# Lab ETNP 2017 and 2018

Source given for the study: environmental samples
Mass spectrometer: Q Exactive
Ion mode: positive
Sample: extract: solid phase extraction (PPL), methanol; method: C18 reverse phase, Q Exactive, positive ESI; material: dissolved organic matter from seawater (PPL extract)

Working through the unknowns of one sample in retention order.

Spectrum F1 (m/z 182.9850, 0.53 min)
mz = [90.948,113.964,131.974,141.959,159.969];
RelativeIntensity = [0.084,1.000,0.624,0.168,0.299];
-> Likely inorganic or metal-containing ion.

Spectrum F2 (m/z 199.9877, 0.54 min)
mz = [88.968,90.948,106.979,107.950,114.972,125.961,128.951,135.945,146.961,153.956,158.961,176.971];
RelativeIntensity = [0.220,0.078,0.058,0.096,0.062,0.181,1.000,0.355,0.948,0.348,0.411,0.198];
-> Likely inorganic or metal-containing ion.

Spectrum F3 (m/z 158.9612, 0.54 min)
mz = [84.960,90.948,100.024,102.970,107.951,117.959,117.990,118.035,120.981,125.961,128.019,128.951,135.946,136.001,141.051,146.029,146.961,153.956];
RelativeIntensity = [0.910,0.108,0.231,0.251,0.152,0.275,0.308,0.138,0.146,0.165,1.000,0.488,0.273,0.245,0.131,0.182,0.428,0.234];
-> Likely inorganic or metal-containing ion. This scan alone may not settle the call.

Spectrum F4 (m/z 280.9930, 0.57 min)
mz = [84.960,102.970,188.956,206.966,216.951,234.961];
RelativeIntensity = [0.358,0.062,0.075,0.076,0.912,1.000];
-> Likely inorganic or metal-containing ion.

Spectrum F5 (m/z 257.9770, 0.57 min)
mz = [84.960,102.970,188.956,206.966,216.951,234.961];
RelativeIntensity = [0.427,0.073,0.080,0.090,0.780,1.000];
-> Likely inorganic or metal-containing ion.

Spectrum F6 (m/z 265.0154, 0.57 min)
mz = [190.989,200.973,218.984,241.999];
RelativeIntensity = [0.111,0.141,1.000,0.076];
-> Likely metal adduct ion.

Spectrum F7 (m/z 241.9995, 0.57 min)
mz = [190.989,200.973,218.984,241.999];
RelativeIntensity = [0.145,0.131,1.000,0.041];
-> Likely inorganic or metal-containing ion.

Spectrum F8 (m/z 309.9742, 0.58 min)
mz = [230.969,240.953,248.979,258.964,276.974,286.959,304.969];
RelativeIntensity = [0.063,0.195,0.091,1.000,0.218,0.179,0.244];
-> Likely inorganic or metal-containing ion.

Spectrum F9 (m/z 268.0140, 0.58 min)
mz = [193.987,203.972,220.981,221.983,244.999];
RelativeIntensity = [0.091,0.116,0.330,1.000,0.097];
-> Likely inorganic or metal-containing ion.

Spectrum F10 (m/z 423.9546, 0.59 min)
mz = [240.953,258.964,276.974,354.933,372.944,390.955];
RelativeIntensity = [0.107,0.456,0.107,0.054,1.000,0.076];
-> Likely inorganic or metal-containing ion.

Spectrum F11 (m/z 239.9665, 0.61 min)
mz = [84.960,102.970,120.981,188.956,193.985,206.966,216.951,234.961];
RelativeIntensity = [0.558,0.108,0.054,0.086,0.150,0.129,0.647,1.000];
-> Likely inorganic or metal-containing ion.

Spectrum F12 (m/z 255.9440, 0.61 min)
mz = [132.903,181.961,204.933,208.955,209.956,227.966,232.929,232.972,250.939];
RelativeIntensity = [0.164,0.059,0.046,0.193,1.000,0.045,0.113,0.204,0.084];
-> Likely inorganic or metal-containing ion.

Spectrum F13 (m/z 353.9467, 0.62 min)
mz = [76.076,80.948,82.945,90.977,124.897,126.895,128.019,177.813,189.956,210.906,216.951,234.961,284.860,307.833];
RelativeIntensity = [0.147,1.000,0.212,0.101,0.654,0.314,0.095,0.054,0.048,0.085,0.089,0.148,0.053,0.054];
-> Likely inorganic or metal-containing ion.

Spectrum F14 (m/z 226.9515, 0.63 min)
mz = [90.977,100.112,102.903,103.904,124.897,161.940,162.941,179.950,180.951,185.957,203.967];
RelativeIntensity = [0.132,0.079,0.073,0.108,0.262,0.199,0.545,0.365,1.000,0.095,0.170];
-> Likely inorganic or metal-containing ion.

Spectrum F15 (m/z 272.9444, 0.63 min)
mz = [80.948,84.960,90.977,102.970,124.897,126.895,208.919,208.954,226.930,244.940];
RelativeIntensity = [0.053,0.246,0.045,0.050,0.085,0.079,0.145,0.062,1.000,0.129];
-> Likely inorganic or metal-containing ion.

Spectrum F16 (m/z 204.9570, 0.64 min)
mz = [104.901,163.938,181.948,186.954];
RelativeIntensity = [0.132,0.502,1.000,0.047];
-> Likely inorganic or metal-containing ion.

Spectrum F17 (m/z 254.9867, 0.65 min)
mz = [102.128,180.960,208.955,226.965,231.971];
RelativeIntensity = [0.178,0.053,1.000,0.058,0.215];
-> Likely inorganic or metal-containing ion.

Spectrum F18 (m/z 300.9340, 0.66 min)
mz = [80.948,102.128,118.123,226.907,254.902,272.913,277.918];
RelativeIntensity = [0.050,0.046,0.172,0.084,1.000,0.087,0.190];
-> Likely inorganic or metal-containing ion.

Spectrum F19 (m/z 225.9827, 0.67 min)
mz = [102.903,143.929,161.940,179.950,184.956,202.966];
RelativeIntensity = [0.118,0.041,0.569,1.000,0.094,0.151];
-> Likely inorganic or metal-containing ion.

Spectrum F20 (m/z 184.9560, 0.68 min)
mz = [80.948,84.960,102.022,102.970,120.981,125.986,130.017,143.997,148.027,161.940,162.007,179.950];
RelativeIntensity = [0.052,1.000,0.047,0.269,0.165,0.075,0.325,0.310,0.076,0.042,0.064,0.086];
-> Likely inorganic or metal-containing ion.

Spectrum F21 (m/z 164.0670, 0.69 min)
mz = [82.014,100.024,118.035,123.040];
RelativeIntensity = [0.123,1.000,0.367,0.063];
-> Likely magnesium adduct ion: MgC6H10N3O+.

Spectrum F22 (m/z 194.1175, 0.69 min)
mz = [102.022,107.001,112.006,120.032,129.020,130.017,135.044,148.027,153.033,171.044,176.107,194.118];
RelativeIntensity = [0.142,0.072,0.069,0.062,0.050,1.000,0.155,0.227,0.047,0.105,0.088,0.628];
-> Best ion formula, uncertain: C11H16NO2+. Much of the strong signal is not assigned to this ion.

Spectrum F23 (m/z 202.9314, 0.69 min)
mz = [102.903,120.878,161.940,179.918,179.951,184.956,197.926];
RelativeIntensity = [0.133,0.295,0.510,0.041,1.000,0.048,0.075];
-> Likely inorganic or metal-containing ion.

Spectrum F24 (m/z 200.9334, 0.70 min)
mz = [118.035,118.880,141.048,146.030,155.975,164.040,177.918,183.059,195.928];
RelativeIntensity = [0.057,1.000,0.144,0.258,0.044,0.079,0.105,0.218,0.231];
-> Likely inorganic or metal-containing ion. This scan alone may not settle the call.

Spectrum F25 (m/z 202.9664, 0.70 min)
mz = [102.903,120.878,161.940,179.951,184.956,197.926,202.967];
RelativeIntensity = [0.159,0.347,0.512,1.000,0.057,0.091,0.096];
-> Likely inorganic or metal-containing ion.
